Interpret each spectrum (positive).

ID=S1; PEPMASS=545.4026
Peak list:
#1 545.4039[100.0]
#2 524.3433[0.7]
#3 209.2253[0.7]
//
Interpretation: The ion is C28H58NaO8+. Another ion of the same compound would help confirm this. RT = 21.0 min

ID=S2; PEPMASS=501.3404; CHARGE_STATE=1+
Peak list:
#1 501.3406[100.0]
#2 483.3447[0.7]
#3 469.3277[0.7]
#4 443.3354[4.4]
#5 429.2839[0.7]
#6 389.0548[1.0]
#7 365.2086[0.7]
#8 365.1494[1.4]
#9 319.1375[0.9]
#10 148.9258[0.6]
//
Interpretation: Ion formula probably C25H50NaO8+. This scan alone may not settle the call. Confidence 0.72. RT = 20.5 min.
Structure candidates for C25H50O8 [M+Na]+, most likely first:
CCCCCCCCCCCCCOCCOCCOCCOCCOCCOCC(=O)O, p=0.11
methyl 9,10,12,13,15,16-hexamethoxyoctadecanoate, CCC(OC)C(CC(OC)C(CC(OC)C(CCCCCCCC(=O)OC)OC)OC)OC, p=0.03
methyl 6,7,9,10,12,13-hexamethoxyoctadecanoate, CCCCCC(OC)C(CC(OC)C(CC(OC)C(CCCCC(=O)OC)OC)OC)OC, p=0.03
other, p=0.83
Peak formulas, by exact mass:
501.3406 precursor
443.3354 C23H48NaO6+
319.1375 C12H24NaO8+

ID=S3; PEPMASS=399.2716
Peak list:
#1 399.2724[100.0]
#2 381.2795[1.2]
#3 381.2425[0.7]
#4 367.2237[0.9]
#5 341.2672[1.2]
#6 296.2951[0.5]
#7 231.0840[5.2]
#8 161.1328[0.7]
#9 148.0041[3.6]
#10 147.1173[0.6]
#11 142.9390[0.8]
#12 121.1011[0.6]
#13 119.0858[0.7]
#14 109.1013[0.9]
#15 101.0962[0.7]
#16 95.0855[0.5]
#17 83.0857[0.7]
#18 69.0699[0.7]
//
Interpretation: By mass alone: 161.1328 C12H17+, 147.1173 C11H15+, 121.1011 C9H13+, 119.0858 C9H11+, 109.1013 C8H13+, 101.0962 C6H13O+, 95.0855 C7H11+, 83.0857 C6H11+, 69.0699 C5H9+. RT = 20.1 min

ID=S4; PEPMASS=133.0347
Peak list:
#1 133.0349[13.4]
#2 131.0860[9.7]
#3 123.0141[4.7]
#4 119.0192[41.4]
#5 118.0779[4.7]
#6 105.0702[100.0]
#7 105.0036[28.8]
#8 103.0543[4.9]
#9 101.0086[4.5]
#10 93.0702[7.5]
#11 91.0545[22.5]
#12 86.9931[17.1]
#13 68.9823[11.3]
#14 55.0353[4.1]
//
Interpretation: Reads as magnesium adduct ion (MgC3H9O4+). Confidence 0.83. RT = 19.9 min

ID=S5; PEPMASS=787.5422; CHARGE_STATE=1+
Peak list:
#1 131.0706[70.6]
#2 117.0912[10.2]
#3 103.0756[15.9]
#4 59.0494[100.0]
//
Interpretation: By mass alone: 131.0706 C6H11O3+, 117.0912 C6H13O2+, 103.0756 C5H11O2+, 59.0494 C3H7O+. RT = 19.3 min

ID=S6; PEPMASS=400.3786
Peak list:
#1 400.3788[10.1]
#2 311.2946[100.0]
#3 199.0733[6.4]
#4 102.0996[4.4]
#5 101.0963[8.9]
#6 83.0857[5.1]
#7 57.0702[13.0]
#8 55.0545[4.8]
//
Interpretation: [M]+ of C24H50NO3; a weak lead is 2-hydroxyethyl-dimethyl-(2-octadecanoyloxyethyl)azanium, CCCCCCCCCCCCCCCCCC(=O)OCC[N+](C)(C)CCO or something close to it. Confidence 0.52. RT = 19.3 min.
Structure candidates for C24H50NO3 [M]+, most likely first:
2-hydroxyethyl-dimethyl-(2-octadecanoyloxyethyl)azanium, CCCCCCCCCCCCCCCCCC(=O)OCC[N+](C)(C)CCO, p=0.52
other, p=0.48
Peak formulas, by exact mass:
400.3788 precursor
311.2946 C20H39O2+
101.0963 C6H13O+
83.0857 C6H11+
57.0702 C4H9+
55.0545 C4H7+

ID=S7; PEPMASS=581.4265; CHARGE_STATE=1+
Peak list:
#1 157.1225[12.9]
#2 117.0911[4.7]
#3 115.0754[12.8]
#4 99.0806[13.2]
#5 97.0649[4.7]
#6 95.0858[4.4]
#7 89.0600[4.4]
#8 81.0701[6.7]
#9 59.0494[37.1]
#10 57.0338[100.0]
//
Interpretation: Likely formula C30H60O10 ([M+H]+, ion C30H61O10+). Confidence 0.73. RT = 19.3 min.
Structure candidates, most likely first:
C=CCOCC(C)OCC(C)OCC(C)OCC(C)OCC(C)OCC(C)OCC(C)OCC(C)OCC(C)O as [M+H]+ (in silico), p=0.09
PPG (10), CC(O)COC(C)COC(C)COC(C)COC(C)COC(C)COC(C)COC(C)COC(C)COC(C)CO as [M+H-H2O]+, p=0.09
C=CCOC(C)COC(C)COC(C)COC(C)COC(C)COC(C)COC(C)COC(C)COC(C)CO as [M+H]+ (in silico), p=0.05
C=CCOCC(C)OCC(C)OCC(C)OCC(C)O as [2M+H]+, p=0.05
other, p=0.72
Peak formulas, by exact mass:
157.1225 C9H17O2+
117.0911 C6H13O2+
115.0754 C6H11O2+
99.0806 C6H11O+
97.0649 C6H9O+
95.0858 C7H11+
89.0600 C4H9O2+
81.0701 C6H9+
59.0494 C3H7O+
57.0338 C3H5O+

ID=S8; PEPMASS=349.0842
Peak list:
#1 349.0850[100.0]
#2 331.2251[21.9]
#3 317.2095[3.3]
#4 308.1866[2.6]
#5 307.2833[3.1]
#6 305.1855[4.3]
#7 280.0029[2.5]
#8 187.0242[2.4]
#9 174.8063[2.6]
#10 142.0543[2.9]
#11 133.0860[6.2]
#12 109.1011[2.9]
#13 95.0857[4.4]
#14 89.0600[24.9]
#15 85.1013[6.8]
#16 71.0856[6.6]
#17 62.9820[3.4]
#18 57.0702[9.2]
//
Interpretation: By mass alone: 133.0860 C6H13O3+, 109.1011 C8H13+, 95.0857 C7H11+, 89.0600 C4H9O2+, 85.1013 C6H13+, 71.0856 C5H11+, 57.0702 C4H9+. Often a marker: 133.0860 (polyethylene glycol unit), 89.0600 (polyethylene glycol unit); isomers are possible. RT = 20.3 min

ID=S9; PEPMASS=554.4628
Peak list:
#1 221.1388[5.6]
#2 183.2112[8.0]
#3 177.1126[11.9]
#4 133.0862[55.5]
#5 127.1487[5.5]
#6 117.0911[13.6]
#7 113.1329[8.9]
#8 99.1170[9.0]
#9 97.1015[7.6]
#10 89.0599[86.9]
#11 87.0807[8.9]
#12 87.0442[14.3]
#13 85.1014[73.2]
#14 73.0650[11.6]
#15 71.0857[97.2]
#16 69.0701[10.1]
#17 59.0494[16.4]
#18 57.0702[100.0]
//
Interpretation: [M+NH4]+ of C29H60O8; a weak lead is CCCCCCCCCCCCCCCOCCOCCOCCOCCOCCOCCOCCO or something close to it. Class: Organooxygen compounds. Confidence 0.62. RT = 21.2 min.
Structure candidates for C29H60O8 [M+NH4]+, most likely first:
CCCCCCCCCCCCCCCOCCOCCOCCOCCOCCOCCOCCO, p=0.62
other, p=0.38
Peak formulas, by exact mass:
183.2112 C13H27+
127.1487 C9H19+
117.0911 C6H13O2+
113.1329 C8H17+
99.1170 C7H15+
97.1015 C7H13+
87.0807 C5H11O+
87.0442 C4H7O2+
85.1014 C6H13+
73.0650 C4H9O+
71.0857 C5H11+
69.0701 C5H9+
59.0494 C3H7O+
57.0702 C4H9+

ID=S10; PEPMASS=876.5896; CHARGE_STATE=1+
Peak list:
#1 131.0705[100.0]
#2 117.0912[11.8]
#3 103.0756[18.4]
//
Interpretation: By mass alone: 131.0705 C6H11O3+, 117.0912 C6H13O2+, 103.0756 C5H11O2+. RT = 19.3 min

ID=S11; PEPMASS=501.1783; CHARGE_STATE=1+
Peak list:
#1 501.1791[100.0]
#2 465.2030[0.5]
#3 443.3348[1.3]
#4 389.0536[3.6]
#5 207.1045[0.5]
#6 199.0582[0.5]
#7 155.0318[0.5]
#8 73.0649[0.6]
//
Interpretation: Neutral losses: HCl to 465.2030. By mass alone: 73.0649 C4H9O+. RT = 20.4 min

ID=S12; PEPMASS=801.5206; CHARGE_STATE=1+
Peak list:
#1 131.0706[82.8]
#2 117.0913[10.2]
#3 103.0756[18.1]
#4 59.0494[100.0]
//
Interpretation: By mass alone: 131.0706 C6H11O3+, 117.0913 C6H13O2+, 103.0756 C5H11O2+, 59.0494 C3H7O+. RT = 19.1 min

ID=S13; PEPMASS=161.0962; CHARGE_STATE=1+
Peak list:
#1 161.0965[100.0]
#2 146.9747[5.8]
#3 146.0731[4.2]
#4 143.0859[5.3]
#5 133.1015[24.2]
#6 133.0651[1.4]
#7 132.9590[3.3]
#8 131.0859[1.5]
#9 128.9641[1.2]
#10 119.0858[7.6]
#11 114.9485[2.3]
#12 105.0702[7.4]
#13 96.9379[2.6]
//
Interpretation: The ion is C11H13O+. This scan alone may not settle the call. Confidence 0.94. RT = 19.9 min.
Peak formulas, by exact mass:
161.0965 precursor
146.0731 C10H10O+•
143.0859 C11H11+
133.1015 C10H13+
133.0651 C9H9O+
131.0859 C10H11+
119.0858 C9H11+
105.0702 C8H9+

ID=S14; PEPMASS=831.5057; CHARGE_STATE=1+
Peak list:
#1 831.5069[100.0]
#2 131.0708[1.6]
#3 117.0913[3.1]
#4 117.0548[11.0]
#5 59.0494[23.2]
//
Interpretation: By mass alone: 131.0708 C6H11O3+, 117.0913 C6H13O2+, 117.0548 C5H9O3+, 59.0494 C3H7O+. RT = 19.2 min

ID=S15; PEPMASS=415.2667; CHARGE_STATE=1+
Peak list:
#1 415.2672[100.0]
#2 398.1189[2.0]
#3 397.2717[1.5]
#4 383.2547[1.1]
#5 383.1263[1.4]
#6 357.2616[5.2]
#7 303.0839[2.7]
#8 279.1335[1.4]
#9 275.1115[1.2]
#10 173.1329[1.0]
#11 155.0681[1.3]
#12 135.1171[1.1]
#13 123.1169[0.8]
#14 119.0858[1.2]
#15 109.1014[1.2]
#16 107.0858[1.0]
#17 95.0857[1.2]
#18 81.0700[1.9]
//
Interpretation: Likely formula C20H40O7 ([M+Na]+, ion C20H40NaO7+). Another ion of the same compound would help confirm this. Confidence 0.82. RT = 19.7 min.
Peak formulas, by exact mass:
415.2672 precursor
357.2616 C18H38NaO5+
275.1115 C10H20NaO7+
173.1329 C13H17+
155.0681 C6H12NaO3+
135.1171 C10H15+
123.1169 C9H15+
119.0858 C9H11+
109.1014 C8H13+
107.0858 C8H11+
95.0857 C7H11+
81.0700 C6H9+

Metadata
MS platform: Q Exactive HF
Study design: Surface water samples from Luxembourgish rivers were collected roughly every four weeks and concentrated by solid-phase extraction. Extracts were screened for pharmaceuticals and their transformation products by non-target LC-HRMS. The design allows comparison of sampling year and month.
Setting: river, Luxembourg monitoring
Extract: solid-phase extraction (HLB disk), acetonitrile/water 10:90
Method: LC-HRMS Q Exactive HF, positive mode
Material: river surface water
Study: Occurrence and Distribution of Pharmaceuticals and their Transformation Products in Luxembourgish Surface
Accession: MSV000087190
